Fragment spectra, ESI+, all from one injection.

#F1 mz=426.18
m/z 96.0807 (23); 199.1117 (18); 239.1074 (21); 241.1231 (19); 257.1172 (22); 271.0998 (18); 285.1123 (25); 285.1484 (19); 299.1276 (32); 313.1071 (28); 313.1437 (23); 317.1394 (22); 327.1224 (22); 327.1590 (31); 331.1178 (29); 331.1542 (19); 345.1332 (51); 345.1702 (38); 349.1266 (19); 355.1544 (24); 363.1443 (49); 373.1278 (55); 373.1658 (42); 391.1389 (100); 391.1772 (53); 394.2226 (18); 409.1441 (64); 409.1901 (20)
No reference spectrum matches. No confident formula. By mass alone: 96.0807 C6H10N+. Retention 5.2 min.

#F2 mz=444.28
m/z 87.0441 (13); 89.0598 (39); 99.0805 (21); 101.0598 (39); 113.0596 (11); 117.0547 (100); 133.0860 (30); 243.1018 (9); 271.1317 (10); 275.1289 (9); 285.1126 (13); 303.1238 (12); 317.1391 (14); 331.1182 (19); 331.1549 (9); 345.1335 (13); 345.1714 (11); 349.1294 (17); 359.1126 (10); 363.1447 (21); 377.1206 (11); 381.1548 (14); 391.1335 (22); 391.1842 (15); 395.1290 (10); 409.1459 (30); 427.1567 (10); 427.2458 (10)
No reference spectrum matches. No confident formula. By mass alone: 133.0860 C6H13O3+, 117.0547 C5H9O3+, 113.0596 C6H9O2+, 101.0598 C5H9O2+, 99.0805 C6H11O+, 89.0598 C4H9O2+, 87.0441 C4H7O2+. Retention 5.2 min.

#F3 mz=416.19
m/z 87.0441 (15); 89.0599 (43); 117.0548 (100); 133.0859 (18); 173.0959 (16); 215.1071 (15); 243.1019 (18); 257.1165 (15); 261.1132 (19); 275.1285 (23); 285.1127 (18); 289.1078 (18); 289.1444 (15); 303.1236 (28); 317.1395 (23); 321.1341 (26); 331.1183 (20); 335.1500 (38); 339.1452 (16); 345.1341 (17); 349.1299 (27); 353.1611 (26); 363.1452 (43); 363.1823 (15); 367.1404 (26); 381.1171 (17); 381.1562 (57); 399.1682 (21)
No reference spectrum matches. No confident formula. By mass alone: 133.0859 C6H13O3+, 117.0548 C5H9O3+, 89.0599 C4H9O2+, 87.0441 C4H7O2+. Retention 5.2 min.

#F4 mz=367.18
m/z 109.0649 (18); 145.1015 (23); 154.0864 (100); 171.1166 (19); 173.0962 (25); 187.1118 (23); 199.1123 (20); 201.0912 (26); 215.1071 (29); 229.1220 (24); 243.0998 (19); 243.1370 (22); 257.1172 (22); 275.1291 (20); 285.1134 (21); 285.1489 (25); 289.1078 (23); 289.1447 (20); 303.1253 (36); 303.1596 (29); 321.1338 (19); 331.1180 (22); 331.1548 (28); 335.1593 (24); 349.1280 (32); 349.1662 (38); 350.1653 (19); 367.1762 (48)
Likely calcium adduct ion: CaC18H31O5+. (p = 0.52). Retention 5.2 min.

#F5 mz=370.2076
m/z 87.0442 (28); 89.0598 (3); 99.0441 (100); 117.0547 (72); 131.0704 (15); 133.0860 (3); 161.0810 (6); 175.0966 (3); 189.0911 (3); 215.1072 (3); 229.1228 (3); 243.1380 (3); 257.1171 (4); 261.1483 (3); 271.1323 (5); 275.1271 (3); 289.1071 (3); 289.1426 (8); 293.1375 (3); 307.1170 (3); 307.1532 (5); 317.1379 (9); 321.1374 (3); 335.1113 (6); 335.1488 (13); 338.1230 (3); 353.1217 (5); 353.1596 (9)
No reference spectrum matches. No confident formula. By mass alone: 161.0810 C7H13O4+, 131.0704 C6H11O3+, 117.0547 C5H9O3+, 99.0441 C5H7O2+, 87.0442 C4H7O2+. Retention 5.2 min.

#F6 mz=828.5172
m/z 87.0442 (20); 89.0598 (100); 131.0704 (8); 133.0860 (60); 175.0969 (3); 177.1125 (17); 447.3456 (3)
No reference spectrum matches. No confident formula. By mass alone: 133.0860 C6H13O3+, 131.0704 C6H11O3+, 89.0598 C4H9O2+, 87.0442 C4H7O2+. Retention 5.2 min.

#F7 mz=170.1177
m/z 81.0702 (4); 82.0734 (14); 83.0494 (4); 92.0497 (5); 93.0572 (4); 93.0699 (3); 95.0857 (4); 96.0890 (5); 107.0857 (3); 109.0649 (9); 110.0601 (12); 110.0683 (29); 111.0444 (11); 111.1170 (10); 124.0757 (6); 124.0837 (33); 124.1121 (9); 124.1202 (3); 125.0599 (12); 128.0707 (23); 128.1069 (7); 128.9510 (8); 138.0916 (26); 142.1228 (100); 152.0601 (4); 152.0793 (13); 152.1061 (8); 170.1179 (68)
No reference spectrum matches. No confident formula. By mass alone: 142.1228 C8H16NO+, 138.0916 C8H12NO+, 128.1069 C7H14NO+, 128.0707 C6H10NO2+, 125.0599 C7H9O2+, 124.1121 C8H14N+, 124.0757 C7H10NO+, 111.1170 C8H15+, 111.0444 C6H7O2+, 110.0601 C6H8NO+, 109.0649 C7H9O+. Retention 5.2 min.

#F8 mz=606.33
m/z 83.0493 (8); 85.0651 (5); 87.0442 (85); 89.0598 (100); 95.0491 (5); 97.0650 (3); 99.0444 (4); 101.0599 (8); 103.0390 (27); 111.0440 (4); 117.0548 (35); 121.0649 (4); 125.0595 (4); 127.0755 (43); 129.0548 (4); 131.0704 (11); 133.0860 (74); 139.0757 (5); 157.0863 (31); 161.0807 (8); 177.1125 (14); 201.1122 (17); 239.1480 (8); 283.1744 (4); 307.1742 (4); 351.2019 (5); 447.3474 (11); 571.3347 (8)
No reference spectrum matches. No confident formula. By mass alone: 157.0863 C8H13O3+, 133.0860 C6H13O3+, 131.0704 C6H11O3+, 127.0755 C7H11O2+, 117.0548 C5H9O3+, 103.0390 C4H7O3+, 101.0599 C5H9O2+, 95.0491 C6H7O+, 89.0598 C4H9O2+, 87.0442 C4H7O2+, 83.0493 C5H7O+. Retention 5.2 min.

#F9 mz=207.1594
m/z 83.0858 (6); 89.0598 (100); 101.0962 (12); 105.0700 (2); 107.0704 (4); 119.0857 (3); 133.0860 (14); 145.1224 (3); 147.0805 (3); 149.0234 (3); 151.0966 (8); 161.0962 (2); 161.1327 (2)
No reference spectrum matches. No confident formula. By mass alone: 151.0966 C6H15O4+, 133.0860 C6H13O3+, 101.0962 C6H13O+, 89.0598 C4H9O2+. Retention 5.3 min.

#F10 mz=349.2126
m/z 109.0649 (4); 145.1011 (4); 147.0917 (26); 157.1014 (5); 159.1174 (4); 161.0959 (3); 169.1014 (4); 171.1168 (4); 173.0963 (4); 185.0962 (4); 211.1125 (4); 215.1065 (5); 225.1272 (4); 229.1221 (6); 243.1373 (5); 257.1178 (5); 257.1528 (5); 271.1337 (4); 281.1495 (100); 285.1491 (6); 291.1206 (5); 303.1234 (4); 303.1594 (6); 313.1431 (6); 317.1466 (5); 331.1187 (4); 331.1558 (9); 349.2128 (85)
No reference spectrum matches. No confident formula. By mass alone: 147.0917 C9H11N2+. Retention 5.3 min.

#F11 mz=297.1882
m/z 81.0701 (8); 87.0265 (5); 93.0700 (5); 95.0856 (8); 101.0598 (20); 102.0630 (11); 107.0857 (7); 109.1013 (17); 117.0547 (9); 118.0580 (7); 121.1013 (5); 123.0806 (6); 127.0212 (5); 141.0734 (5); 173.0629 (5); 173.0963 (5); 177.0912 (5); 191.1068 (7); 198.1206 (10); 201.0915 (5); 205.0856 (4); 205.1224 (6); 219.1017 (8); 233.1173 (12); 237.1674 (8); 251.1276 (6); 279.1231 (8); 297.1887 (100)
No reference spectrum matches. No confident formula. By mass alone: 123.0806 C8H11O+, 121.1013 C9H13+, 109.1013 C8H13+, 107.0857 C8H11+, 101.0598 C5H9O2+, 95.0856 C7H11+, 93.0700 C7H9+, 81.0701 C6H9+. Retention 5.3 min.

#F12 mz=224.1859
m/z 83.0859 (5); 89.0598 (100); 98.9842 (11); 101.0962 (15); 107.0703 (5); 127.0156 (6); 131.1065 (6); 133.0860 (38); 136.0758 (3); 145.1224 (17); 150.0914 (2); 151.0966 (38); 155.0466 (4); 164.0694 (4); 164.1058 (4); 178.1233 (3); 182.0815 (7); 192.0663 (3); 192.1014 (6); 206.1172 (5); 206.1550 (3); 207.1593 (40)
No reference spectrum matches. No confident formula. By mass alone: 151.0966 C6H15O4+. Retention 5.3 min.

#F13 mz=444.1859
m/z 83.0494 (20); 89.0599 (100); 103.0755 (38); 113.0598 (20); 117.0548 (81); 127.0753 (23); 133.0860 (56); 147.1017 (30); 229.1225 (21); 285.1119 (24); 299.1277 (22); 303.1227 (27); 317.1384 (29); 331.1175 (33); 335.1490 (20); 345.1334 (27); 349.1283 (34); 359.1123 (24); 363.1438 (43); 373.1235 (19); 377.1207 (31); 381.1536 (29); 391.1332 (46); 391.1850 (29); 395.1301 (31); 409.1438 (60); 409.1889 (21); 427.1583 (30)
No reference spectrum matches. No confident formula. By mass alone: 147.1017 C7H15O3+, 133.0860 C6H13O3+, 127.0753 C7H11O2+, 117.0548 C5H9O3+, 113.0598 C6H9O2+, 103.0755 C5H11O2+, 89.0599 C4H9O2+, 83.0494 C5H7O+. Retention 5.3 min.

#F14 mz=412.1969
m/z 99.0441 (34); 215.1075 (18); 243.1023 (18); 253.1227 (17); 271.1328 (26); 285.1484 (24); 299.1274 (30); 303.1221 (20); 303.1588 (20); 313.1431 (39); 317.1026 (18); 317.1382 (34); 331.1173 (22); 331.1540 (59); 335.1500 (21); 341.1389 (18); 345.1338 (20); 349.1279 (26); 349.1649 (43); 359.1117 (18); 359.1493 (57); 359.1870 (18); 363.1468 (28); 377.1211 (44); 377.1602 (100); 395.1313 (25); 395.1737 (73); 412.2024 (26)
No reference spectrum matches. No confident formula. By mass alone: 99.0441 C5H7O2+. Retention 5.4 min.

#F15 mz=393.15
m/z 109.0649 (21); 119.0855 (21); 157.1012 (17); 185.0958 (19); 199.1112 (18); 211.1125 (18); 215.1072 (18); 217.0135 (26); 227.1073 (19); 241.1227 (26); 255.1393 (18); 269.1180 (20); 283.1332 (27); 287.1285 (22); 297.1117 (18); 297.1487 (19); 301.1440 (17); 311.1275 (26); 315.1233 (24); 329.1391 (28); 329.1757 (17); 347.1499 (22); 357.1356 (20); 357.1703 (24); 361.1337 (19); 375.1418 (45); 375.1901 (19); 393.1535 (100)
Likely calcium adduct ion: CaC15H31NO6S+. (p = 0.60). Retention 5.4 min.

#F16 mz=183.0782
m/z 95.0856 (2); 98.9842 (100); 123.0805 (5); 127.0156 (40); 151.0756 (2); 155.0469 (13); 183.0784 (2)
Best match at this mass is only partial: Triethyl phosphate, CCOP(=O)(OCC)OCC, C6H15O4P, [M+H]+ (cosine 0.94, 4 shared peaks). No confident formula. Retention 5.4 min.

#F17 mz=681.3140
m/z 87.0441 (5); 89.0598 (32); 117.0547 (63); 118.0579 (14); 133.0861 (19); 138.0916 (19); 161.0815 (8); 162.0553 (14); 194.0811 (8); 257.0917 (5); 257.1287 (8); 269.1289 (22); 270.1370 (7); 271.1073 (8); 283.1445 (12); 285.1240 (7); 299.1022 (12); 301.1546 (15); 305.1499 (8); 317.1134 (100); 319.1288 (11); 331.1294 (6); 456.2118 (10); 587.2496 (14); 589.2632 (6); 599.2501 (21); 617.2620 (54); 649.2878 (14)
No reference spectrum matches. No confident formula. By mass alone: 138.0916 C8H12NO+, 133.0861 C6H13O3+, 117.0547 C5H9O3+, 89.0598 C4H9O2+, 87.0441 C4H7O2+. Retention 5.4 min.

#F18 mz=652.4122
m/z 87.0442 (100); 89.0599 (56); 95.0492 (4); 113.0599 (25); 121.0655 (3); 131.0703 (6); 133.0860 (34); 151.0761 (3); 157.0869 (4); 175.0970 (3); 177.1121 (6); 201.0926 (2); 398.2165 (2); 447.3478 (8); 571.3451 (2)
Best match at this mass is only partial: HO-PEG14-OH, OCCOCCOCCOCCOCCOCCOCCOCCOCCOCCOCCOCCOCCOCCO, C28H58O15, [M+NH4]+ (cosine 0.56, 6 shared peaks). No confident formula. By mass alone: 133.0860 C6H13O3+, 131.0703 C6H11O3+, 113.0599 C6H9O2+, 89.0599 C4H9O2+, 87.0442 C4H7O2+. Retention 5.4 min.

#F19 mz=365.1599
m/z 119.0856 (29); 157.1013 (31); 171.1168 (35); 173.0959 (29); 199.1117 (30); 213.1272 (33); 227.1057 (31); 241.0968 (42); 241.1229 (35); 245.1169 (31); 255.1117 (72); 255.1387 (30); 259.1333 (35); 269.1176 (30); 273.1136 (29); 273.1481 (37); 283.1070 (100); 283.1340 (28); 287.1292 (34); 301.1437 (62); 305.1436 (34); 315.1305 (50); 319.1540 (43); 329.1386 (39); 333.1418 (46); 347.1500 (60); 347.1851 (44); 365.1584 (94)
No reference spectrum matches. No confident formula. By mass alone: 171.1168 C13H15+, 157.1013 C12H13+, 119.0856 C9H11+. Retention 5.4 min.

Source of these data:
Source given for the study: environmental samples
Acquired on: Q Exactive
Setting: coral reef, Moorea
Extract: solid-phase extraction (PPL)
Material: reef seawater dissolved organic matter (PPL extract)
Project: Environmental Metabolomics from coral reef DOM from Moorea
